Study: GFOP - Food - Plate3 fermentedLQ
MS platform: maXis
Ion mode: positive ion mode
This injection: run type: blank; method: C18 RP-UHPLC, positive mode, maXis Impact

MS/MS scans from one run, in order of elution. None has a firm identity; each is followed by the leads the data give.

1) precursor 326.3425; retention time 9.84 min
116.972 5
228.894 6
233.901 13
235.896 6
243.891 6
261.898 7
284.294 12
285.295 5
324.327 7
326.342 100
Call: Tentative composition C21H44NO+. This scan alone may not settle the call.

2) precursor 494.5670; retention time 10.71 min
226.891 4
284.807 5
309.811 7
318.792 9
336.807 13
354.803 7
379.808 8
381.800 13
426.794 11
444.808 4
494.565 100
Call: Likely inorganic or metal-containing ion.

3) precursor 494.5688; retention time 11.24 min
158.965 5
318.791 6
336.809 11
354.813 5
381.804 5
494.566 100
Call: Likely inorganic or metal-containing ion.
